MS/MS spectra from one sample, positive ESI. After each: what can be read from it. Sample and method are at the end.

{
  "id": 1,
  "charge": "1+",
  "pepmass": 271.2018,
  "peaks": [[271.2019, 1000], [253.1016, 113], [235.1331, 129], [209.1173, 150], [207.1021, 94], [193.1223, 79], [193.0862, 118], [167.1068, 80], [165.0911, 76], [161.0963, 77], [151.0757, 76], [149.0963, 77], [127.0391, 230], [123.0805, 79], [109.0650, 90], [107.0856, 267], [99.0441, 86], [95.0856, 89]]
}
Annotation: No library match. Formula: undetermined. Low-mass fragments fit 167.1068 C10H15O2+, 149.0963 C10H13O+, 127.0391 C6H7O3+, 123.0805 C8H11O+, 109.0650 C7H9O+, 107.0856 C8H11+, 99.0441 C5H7O2+, 95.0856 C7H11+. Observed at 4.7 min.

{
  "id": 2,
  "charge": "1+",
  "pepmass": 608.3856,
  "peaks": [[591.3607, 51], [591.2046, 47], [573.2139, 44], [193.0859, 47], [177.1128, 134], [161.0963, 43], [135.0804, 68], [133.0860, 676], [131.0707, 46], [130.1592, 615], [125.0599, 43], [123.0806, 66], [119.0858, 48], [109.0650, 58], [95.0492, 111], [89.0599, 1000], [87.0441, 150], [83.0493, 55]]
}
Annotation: Tentative composition C26H58NO14+. Observed at 4.5 min.
Peak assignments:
  83.0493 C5H7O+
  87.0441 C4H7O2+
  89.0599 C4H9O2+
  95.0492 C6H7O+
  109.0650 C7H9O+
  119.0858 C9H11+
  123.0806 C8H11O+
  125.0599 C7H9O2+
  131.0707 C6H11O3+
  135.0804 C9H11O+
  161.0963 C11H13O+
  177.1128 C8H17O4+
  193.0859 C11H13O3+
  591.3607 C26H55O14+ (loss of NH3)

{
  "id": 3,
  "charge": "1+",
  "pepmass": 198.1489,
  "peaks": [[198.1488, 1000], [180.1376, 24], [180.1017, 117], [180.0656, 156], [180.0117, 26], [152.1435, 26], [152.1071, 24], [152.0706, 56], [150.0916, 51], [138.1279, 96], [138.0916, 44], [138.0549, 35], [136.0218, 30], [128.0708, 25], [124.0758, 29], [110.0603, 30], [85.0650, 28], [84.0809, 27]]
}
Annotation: Composition C11H20NO2+; not identified further. Observed at 2.3 min.

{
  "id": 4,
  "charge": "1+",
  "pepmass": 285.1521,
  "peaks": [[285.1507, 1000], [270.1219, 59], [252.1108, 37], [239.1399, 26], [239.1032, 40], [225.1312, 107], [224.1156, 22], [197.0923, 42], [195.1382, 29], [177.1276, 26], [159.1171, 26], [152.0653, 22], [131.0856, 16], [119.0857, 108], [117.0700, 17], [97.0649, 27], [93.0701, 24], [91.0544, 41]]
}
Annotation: Tentative composition C15H25O3S+. Observed at 0.8 min.
Peak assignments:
  91.0544 C7H7+ (loss of C8H18O3S)
  93.0701 C7H9+ (loss of C8H16O3S)
  97.0649 C6H9O+ (loss of C9H16O2S)
  117.0700 C9H9+ (loss of C6H16O3S)
  119.0857 C9H11+ (loss of C6H14O3S)
  131.0856 C10H11+ (loss of C5H14O3S)
  152.0653 C9H12S+•
  159.1171 C12H15+ (loss of C3H10O3S)
  177.1276 C12H17O+ (loss of C3H8O2S)
  195.1382 C12H19O2+ (loss of C3H6OS)
  225.1312 C13H21OS+ (loss of C2H4O2)
  285.1507 C15H25O3S+ (precursor)

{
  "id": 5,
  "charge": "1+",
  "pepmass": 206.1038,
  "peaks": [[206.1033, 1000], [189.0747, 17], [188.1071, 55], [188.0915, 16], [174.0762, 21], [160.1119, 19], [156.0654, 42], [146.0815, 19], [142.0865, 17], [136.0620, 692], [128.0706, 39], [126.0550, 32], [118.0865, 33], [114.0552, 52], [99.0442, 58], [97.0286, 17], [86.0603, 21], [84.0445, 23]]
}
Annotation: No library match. Candidate ion formulas, none certain: C9H12N5O+ 0.60. Low-mass fragments fit 136.0620 C5H6N5+. Observed at 0.9 min.

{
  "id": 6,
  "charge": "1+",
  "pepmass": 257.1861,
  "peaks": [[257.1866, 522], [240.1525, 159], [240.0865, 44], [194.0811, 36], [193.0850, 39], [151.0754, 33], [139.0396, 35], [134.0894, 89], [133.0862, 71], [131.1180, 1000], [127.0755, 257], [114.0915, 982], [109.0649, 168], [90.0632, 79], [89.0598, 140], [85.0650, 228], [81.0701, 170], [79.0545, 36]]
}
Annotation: Tentative composition C13H25N2O3+. Observed at 2.1 min.
Peak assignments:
  81.0701 C6H9+ (loss of C7H16N2O3)
  85.0650 C5H9O+ (loss of C8H16N2O2)
  109.0649 C7H9O+ (loss of C6H16N2O2)
  114.0915 C6H12NO+ (loss of C7H13NO2)
  127.0755 C7H11O2+ (loss of C6H14N2O)
  131.1180 C6H15N2O+ (loss of C7H10O2)
  257.1866 C13H25N2O3+ (precursor)

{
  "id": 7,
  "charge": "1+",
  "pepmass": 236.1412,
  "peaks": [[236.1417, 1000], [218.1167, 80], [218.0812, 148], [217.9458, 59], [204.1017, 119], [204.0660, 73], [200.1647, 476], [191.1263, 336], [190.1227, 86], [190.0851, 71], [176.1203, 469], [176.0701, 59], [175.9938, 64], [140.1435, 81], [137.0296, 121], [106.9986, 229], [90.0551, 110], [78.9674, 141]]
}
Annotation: Tentative composition C11H23ClNO2+. This spectrum alone may not be enough to confirm it. Observed at 4.8 min.

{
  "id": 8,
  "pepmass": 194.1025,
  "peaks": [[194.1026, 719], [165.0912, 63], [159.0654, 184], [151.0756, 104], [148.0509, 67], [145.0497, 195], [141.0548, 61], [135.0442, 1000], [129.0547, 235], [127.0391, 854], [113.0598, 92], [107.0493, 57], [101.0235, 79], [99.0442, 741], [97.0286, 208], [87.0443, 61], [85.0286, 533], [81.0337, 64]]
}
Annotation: C7H16NO5+; most likely C7H12O5 as [M+NH4]+. No structure assigned. Observed at 1.0 min.
Peak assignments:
  81.0337 C5H5O+ (loss of C2H11NO4)
  85.0286 C4H5O2+ (loss of C3H11NO3)
  87.0443 C4H7O2+ (loss of C3H9NO3)
  97.0286 C5H5O2+ (loss of C2H11NO3)
  99.0442 C5H7O2+ (loss of C2H9NO3)
  101.0235 C4H5O3+ (loss of C3H11NO2)
  113.0598 C6H9O2+ (loss of CH7NO3)
  127.0391 C6H7O3+ (loss of CH9NO2)
  129.0547 C6H9O3+ (loss of CH7NO2)
  141.0548 C7H9O3+ (loss of 2 H2O + NH3)
  145.0497 C6H9O4+ (loss of CH7NO)
  159.0654 C7H11O4+ (loss of H2O + NH3)
  194.1026 C7H16NO5+ (precursor)

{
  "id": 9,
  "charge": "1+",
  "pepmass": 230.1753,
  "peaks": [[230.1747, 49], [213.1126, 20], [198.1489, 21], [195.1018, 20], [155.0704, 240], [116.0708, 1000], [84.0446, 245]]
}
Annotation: Tentative composition C12H24NO3+. This spectrum alone may not be enough to confirm it. Observed at 3.8 min.

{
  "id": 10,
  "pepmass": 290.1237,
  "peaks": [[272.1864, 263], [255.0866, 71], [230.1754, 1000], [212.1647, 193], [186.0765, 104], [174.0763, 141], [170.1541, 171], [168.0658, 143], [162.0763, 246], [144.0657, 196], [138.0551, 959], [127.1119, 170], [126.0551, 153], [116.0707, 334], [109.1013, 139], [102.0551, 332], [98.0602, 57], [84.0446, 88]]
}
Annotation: Tentative composition C12H20NO7+. Observed at 2.6 min.
Peak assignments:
  84.0446 C4H6NO+
  98.0602 C5H8NO+ (loss of C7H12O6)
  102.0551 C4H8NO2+ (loss of C8H12O5)
  109.1013 C8H13+ (loss of C4H7NO7)
  116.0707 C5H10NO2+ (loss of C7H10O5)
  126.0551 C6H8NO2+ (loss of C6H12O5)
  127.1119 C8H15O+ (loss of C4H5NO6)
  138.0551 C7H8NO2+ (loss of C5H12O5)
  144.0657 C6H10NO3+ (loss of C6H10O4)
  162.0763 C6H12NO4+ (loss of C6H8O3)
  168.0658 C8H10NO3+ (loss of C4H10O4)
  174.0763 C7H12NO4+ (loss of C5H8O3)
  186.0765 C8H12NO4+ (loss of C4H8O3)
  255.0866 C12H15O6+ (loss of H2O + NH3)

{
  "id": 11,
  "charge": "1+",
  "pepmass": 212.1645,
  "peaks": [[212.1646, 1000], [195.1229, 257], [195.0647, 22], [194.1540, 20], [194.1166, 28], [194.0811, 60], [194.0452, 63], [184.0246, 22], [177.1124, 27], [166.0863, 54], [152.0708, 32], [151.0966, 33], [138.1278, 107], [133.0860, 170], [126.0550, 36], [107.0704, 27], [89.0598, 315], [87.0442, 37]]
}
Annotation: Tentative composition C12H22NO2+. Observed at 1.7 min.

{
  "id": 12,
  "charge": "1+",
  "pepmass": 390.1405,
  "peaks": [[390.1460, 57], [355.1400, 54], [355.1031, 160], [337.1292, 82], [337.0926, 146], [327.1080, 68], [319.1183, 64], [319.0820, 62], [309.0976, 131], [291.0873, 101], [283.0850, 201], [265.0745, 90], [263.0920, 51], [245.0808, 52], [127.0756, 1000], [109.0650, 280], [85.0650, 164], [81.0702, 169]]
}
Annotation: C16H24NO10+; most likely C16H20O10 as [M+NH4]+. No structure assigned. Observed at 2.5 min.
Peak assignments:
  81.0702 C6H9+
  85.0650 C5H9O+
  109.0650 C7H9O+
  127.0756 C7H11O2+
  245.0808 C14H13O4+ (loss of C2H11NO6)
  263.0920 C14H15O5+ (loss of C2H9NO5)
  291.0873 C15H15O6+ (loss of CH9NO4)
  309.0976 C15H17O7+ (loss of CH7NO3)
  319.0820 C16H15O7+ (loss of H9NO3)
  327.1080 C15H19O8+ (loss of CH5NO2)
  337.0926 C16H17O8+ (loss of 2 H2O + NH3)
  355.1031 C16H19O9+ (loss of H2O + NH3)

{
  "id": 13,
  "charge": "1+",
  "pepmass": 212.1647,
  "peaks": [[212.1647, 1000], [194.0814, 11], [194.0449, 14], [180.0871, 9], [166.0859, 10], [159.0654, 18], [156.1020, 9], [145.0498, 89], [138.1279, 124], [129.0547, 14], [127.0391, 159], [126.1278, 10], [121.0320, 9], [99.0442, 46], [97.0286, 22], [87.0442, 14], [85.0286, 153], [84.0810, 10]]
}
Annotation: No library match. Formula: undetermined. Low-mass fragments fit 156.1020 C8H14NO2+, 138.1279 C9H16N+, 126.1278 C8H16N+, 99.0442 C5H7O2+, 97.0286 C5H5O2+, 87.0442 C4H7O2+, 85.0286 C4H5O2+, 84.0810 C5H10N+. Observed at 0.8 min.

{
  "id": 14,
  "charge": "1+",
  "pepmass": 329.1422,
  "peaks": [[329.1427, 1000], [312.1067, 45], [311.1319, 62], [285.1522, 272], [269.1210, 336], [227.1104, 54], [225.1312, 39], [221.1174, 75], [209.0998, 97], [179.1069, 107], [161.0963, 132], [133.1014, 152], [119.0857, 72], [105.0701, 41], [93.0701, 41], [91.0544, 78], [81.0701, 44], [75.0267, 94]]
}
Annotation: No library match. Candidate ion formulas, none certain: C16H25O5S+ 0.83. Under C16H25O5S+: fragments: 311.1319 C16H23O4S+, 285.1522 C15H25O3S+, 269.1210 C14H21O3S+, 227.1104 C12H19O2S+, 225.1312 C13H21OS+, 221.1174 C13H17O3+, 209.0998 C12H17OS+, 179.1069 C11H15O2+, 161.0963 C11H13O+, 119.0857 C9H11+, 105.0701 C8H9+, 93.0701 C7H9+, 91.0544 C7H7+, 81.0701 C6H9+, 75.0267 C3H7S+. Mass differences fit H2O to 311.1319, CO2 to 285.1522, C2H4O2 to 269.1210. Observed at 0.7 min.

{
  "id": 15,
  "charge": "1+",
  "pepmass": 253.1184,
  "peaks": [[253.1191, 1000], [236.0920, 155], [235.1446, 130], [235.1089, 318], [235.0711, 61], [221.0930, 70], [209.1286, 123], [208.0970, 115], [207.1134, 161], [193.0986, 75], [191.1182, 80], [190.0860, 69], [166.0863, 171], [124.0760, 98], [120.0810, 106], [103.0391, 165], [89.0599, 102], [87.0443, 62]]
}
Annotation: Tentatively Ser-phe, NC(CO)C(=O)NC(Cc1ccccc1)C(=O)O or a related isomer (C12H16N2O4, [M+H]+). Likely class: Carboxylic acids and derivatives. Observed at 2.3 min.
Peak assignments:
  87.0443 C4H7O2+ (loss of C8H10N2O2)
  89.0599 C4H9O2+ (loss of C8H8N2O2)
  103.0391 C4H7O3+ (loss of C8H10N2O)
  120.0810 C8H10N+ (loss of C4H7NO4)
  124.0760 C7H10NO+ (loss of C5H7NO3)
  166.0863 C9H12NO2+ (loss of C3H5NO2)
  190.0860 C11H12NO2+ (loss of CH5NO2)
  191.1182 C11H15N2O+ (loss of CH2O3)
  207.1134 C11H15N2O2+ (loss of CH2O2)
  208.0970 C11H14NO3+ (loss of CH3NO)
  209.1286 C11H17N2O2+ (loss of CO2)
  221.0930 C11H13N2O3+ (loss of CH4O)
  235.1089 C12H15N2O3+ (loss of H2O)
  236.0920 C12H14NO4+ (loss of NH3)
  253.1191 C12H17N2O4+ (precursor)

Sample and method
Source given for the study: Ocean Environmental Samples
Acquired on: Q Exactive
Sample metadata: method: Q Exactive LC-MS
Project: 220420 PlumesBlooms EnvMetabOrbi
